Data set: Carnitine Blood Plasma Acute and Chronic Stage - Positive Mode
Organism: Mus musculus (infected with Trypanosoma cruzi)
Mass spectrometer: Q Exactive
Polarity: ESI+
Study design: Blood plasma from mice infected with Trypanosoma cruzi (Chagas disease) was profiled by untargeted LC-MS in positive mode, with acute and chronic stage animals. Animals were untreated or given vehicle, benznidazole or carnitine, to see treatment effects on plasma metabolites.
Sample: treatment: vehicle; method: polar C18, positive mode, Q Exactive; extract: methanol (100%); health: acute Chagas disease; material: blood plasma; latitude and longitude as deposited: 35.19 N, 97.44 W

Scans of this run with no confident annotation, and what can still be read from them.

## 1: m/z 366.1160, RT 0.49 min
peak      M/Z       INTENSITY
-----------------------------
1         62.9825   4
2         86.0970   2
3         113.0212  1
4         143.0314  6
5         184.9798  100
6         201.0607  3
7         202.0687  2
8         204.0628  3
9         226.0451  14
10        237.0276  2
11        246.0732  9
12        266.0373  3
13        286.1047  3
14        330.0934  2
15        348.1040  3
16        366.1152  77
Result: Ion C15H21NNaO8+, likely [M+Na]+ of C15H21NO8; structure open. Some main peaks are unassigned, so the spectrum may be mixed.

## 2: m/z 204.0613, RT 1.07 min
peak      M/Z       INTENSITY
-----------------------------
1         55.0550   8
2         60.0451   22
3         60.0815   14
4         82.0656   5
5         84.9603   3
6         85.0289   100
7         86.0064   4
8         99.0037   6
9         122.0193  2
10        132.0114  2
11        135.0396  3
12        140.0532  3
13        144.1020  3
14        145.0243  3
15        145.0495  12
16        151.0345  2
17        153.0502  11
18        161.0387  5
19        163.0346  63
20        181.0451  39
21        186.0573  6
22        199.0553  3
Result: Fragments with one fitting formula: 60.0451 C2H6NO+. No formula scored well. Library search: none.

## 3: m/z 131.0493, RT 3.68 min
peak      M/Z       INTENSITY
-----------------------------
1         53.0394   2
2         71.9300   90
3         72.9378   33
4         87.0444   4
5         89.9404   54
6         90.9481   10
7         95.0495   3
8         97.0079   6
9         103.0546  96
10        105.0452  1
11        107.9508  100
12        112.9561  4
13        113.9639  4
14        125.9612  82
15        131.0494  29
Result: Ion formula C9H7O+; adduct and structure open. Some main peaks are unassigned, so the spectrum may be mixed.

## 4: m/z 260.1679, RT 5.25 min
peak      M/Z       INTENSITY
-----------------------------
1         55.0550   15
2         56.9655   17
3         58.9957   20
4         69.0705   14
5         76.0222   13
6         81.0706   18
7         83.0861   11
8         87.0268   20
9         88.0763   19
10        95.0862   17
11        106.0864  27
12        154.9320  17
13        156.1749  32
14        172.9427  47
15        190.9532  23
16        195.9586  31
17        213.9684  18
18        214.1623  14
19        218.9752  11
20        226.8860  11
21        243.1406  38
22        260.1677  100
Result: Precursor loses CH2O2 to 214.1623. Fragments with one fitting formula: 156.1749 C10H22N+, 106.0864 C4H12NO2+, 95.0862 C7H11+, 88.0763 C4H10NO+, 83.0861 C6H11+, 81.0706 C6H9+, 69.0705 C5H9+, 55.0550 C4H7+. No formula scored well. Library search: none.

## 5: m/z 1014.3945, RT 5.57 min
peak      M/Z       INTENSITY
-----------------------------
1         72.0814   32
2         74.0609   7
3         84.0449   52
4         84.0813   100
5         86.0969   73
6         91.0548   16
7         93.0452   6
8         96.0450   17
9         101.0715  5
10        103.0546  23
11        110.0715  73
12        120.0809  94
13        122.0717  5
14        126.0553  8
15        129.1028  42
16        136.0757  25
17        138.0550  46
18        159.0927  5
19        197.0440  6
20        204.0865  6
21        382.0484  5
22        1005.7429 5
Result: Fragments with one fitting formula: 129.1028 C6H13N2O+, 126.0553 C6H8NO2+, 120.0809 C8H10N+, 110.0715 C5H8N3+, 103.0546 C8H7+, 101.0715 C4H9N2O+, 96.0450 C5H6NO+, 93.0452 C5H5N2+, 91.0548 C7H7+, 86.0969 C5H12N+, 84.0813 C5H10N+, 84.0449 C4H6NO+, 74.0609 C3H8NO+, 72.0814 C4H10N+. Possible markers: 120.0809 (phenylalanine immonium), 110.0715 (histidine immonium), 91.0548 (benzyl or tropylium). No formula scored well. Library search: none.

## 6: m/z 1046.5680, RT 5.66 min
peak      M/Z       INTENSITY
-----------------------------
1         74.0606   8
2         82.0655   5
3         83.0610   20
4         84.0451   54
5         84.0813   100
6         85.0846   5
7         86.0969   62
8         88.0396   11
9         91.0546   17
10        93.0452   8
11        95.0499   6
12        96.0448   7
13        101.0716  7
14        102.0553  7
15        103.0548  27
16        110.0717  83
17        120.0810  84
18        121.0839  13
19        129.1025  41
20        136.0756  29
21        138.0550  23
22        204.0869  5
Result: Fragments with one fitting formula: 129.1025 C6H13N2O+, 120.0810 C8H10N+, 110.0717 C5H8N3+, 103.0548 C8H7+, 102.0553 C4H8NO2+, 101.0716 C4H9N2O+, 96.0448 C5H6NO+, 95.0499 C6H7O+, 93.0452 C5H5N2+, 91.0546 C7H7+, 88.0396 C3H6NO2+, 86.0969 C5H12N+, 84.0813 C5H10N+, 84.0451 C4H6NO+, 83.0610 C4H7N2+, 82.0655 C5H8N+, 74.0606 C3H8NO+. Possible markers: 120.0810 (phenylalanine immonium), 110.0717 (histidine immonium), 91.0546 (benzyl or tropylium). No formula scored well. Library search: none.

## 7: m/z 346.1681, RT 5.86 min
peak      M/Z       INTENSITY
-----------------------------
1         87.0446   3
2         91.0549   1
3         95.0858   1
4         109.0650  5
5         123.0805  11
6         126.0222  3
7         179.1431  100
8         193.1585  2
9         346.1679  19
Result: Best ion formula, uncertain: C16H28NO5S+.
Annotated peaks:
- 346.1679 C16H28NO5S+ precursor
- 179.1431 C12H19O+ (loss of C4H9NO4S)
- 123.0805 C8H11O+
- 109.0650 C7H9O+

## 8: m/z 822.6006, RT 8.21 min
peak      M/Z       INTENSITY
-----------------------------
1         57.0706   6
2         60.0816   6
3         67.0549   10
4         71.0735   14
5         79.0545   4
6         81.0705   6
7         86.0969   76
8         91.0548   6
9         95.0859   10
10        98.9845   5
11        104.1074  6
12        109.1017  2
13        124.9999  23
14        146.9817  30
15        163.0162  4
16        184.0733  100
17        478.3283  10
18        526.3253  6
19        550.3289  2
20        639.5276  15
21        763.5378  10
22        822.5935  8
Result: Best ion formula, uncertain: C45H86NNaO8P+. Another ion of the same compound would help confirm this.
Annotated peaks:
- 822.5935 C45H86NNaO8P+ precursor
- 478.3283 C22H50NNaO6P+
- 146.9817 C2H5NaO4P+
- 104.1074 C5H14NO+
- 95.0859 C7H11+
- 91.0548 C7H7+
- 86.0969 C5H12N+
- 81.0705 C6H9+
- 67.0549 C5H7+
- 60.0816 C3H10N+
- 57.0706 C4H9+

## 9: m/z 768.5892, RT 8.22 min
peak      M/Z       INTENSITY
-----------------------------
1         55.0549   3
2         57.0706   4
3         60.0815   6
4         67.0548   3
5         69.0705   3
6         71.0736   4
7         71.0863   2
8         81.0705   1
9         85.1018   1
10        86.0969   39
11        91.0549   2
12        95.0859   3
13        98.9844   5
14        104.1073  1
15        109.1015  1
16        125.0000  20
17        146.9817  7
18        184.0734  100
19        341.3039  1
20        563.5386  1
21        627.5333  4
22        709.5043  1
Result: Best ion formula, uncertain: C44H83NO7P+. Class: Glycerophospholipids.
Annotated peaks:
- 184.0734 C5H15NO4P+
- 125.0000 C2H6O4P+
- 98.9844 H4O4P+
- 86.0969 C5H12N+
- 60.0815 C3H10N+
- 57.0706 C4H9+

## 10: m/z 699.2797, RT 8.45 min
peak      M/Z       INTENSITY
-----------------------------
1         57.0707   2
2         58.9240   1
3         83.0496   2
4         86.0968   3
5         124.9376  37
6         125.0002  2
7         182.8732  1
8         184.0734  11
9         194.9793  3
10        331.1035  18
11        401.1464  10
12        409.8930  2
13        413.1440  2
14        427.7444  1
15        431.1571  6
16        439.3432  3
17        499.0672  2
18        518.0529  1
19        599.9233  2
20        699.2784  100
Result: Fragments with one fitting formula: 86.0968 C5H12N+, 83.0496 C5H7O+. No formula scored well. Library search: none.

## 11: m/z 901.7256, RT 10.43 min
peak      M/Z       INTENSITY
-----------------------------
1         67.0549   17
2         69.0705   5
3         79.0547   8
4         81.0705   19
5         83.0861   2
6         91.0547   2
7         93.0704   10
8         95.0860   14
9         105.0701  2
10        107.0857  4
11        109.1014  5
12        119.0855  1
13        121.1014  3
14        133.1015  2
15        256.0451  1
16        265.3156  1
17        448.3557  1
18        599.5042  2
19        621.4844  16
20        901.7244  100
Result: Best ion formula, uncertain: C57H98NaO6+.
Annotated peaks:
- 901.7244 C57H98NaO6+ precursor
- 133.1015 C10H13+
- 121.1014 C9H13+
- 119.0855 C9H11+
- 109.1014 C8H13+
- 107.0857 C8H11+
- 105.0701 C8H9+
- 95.0860 C7H11+
- 93.0704 C7H9+
- 91.0547 C7H7+
- 83.0861 C6H11+
- 81.0705 C6H9+
- 79.0547 C6H7+
- 69.0705 C5H9+
- 67.0549 C5H7+

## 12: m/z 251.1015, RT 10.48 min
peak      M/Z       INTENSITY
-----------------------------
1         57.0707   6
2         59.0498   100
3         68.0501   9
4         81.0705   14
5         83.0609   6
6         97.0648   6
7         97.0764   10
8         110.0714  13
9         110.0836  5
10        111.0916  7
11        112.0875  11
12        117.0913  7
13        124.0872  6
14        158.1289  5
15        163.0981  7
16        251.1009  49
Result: Fragments with one fitting formula: 117.0913 C6H13O2+, 111.0916 C6H11N2+, 110.0714 C5H8N3+, 97.0764 C5H9N2+, 83.0609 C4H7N2+, 81.0705 C6H9+, 68.0501 C4H6N+, 59.0498 C3H7O+, 57.0707 C4H9+. No formula scored well. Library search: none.

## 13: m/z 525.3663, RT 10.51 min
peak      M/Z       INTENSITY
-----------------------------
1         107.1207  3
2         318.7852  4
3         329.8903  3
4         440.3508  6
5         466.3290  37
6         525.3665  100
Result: Best ion formula, uncertain: C30H50N2NaO4+.
Structure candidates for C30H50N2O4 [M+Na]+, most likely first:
- CC(C)C(=O)NC1CC=C2CC3C(=O)CC4(C)C(C(C)N(C)C)C(O)CC4(C)C3CCC2C1(C)CO, p=11%
- CC(=O)OC1C(NC(=O)C=C(C)C)C(O)CC2(C)C3CCC4(C)C(CCC4C(C)N(C)C)C3CCC12, p=4%
- other, p=85%
Annotated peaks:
- 525.3665 C30H50N2NaO4+ precursor
- 466.3290 C28H45NNaO3+ (loss of C2H5NO)
- 440.3508 C27H47NNaO2+ (loss of C3H3NO2)

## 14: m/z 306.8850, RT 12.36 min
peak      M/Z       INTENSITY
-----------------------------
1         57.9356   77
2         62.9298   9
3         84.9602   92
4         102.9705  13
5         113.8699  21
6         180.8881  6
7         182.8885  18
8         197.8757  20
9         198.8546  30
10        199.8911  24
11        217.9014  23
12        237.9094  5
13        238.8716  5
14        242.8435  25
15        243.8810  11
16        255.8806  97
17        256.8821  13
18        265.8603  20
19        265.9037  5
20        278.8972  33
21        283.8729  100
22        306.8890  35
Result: Reads as inorganic or metal-containing ion.
